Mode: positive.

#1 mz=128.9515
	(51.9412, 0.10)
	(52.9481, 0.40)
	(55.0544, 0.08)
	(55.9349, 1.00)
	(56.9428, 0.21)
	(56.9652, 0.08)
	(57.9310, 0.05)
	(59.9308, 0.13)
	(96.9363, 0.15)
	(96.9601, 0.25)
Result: Reads as inorganic or metal-containing ion.

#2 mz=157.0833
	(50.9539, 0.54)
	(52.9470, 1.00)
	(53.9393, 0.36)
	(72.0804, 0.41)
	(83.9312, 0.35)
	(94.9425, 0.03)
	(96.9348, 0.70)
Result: Reads as inorganic or metal-containing ion.

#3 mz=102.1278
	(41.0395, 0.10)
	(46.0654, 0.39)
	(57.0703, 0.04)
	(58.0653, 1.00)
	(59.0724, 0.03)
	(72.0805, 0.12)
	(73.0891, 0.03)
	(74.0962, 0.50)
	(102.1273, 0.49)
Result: Main product ions: 74.0962 C4H12N+, 72.0805 C4H10N+, 58.0653 C3H8N+, 46.0654 C2H8N+, 41.0395 C3H5+. Likely Triethylamine, CCN(CC)CC (C6H15N, [M+H]+).
Ranked candidates for C6H15N [M+H]+: Triethylamine, CCN(CC)CC, p=0.80; none of these, p=0.20

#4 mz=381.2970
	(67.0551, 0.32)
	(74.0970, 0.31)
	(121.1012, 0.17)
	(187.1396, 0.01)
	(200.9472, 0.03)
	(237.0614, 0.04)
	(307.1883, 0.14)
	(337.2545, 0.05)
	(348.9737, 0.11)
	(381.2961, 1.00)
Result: Small ions: 121.1012 C9H13+, 74.0970 C4H12N+, 67.0551 C5H7+.

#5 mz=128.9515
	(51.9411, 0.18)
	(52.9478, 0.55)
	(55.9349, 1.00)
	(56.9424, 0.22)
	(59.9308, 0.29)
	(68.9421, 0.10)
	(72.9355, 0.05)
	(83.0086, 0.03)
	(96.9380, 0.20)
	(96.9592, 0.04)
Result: Reads as inorganic or metal-containing ion.

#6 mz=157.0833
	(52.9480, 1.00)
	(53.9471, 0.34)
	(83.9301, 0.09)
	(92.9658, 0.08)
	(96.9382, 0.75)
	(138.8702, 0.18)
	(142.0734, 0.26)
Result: Reads as inorganic or metal-containing ion.

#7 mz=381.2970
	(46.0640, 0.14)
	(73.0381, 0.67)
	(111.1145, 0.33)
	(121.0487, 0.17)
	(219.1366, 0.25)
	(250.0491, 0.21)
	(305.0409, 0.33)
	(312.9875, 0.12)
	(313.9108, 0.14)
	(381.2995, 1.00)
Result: Small ions: 46.0640 C2H8N+.

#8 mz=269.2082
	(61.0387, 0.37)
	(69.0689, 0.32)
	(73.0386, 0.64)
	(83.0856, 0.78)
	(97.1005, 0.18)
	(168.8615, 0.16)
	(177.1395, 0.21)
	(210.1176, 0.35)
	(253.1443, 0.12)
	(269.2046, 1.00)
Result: Small ions: 69.0689 C5H9+.

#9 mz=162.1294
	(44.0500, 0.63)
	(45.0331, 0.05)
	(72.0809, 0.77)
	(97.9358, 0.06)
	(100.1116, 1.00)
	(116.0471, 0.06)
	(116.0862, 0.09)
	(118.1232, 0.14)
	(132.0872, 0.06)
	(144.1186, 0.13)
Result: Precursor loses H2O to 144.1186. Small ions: 100.1116 C6H14N+, 72.0809 C4H10N+, 44.0500 C2H6N+.

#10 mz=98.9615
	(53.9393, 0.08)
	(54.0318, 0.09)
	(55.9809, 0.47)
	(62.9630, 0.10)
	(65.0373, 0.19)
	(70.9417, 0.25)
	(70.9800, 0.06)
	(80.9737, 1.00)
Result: Reads as inorganic or metal-containing ion.

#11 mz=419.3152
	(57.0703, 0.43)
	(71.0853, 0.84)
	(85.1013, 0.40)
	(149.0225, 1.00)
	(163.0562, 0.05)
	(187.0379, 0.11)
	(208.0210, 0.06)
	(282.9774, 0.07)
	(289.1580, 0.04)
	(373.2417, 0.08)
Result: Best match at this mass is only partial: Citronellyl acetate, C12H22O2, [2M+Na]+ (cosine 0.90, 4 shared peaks). Ranked ion formulas (unconfirmed): C26H43O4+, score 0.82. If right, neutral C26H42O4, [M+H]+. Under C26H43O4+: fragment formulas: 149.0225 C8H5O3+, 71.0853 C5H11+.

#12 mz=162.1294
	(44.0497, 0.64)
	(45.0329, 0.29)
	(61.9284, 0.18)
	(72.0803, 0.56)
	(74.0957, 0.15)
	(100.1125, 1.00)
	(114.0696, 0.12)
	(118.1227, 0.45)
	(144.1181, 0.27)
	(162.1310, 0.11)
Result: Precursor loses H2O to 144.1181. Small ions: 74.0957 C4H12N+, 72.0803 C4H10N+, 44.0497 C2H6N+.

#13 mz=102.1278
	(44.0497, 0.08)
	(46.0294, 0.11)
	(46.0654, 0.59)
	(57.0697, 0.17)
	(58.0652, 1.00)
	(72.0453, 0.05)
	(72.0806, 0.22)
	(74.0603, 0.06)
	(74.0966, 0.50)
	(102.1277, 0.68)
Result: Assigned ions: 74.0966 C4H12N+, 58.0652 C3H8N+, 46.0654 C2H8N+. Likely Triethylamine, CCN(CC)CC (C6H15N, [M+H]+).
Ranked candidates for C6H15N [M+H]+: Triethylamine, CCN(CC)CC, p=0.80; none of these, p=0.20

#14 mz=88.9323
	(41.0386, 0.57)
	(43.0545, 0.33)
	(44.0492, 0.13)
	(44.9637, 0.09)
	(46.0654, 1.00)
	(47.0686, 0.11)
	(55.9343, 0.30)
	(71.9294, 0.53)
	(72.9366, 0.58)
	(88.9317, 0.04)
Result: Likely iron adduct ion: FeHO2+.

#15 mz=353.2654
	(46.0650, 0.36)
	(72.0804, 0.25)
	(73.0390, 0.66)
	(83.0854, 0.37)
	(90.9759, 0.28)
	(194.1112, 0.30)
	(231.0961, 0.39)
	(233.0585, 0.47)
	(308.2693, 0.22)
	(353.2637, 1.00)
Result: Small ions: 83.0854 C6H11+, 73.0390 C2H5N2O+, 72.0804 C4H10N+, 46.0650 C2H8N+.

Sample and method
Species: Homo sapiens
Instrument: 6545 Q-TOF LC/MS
Title: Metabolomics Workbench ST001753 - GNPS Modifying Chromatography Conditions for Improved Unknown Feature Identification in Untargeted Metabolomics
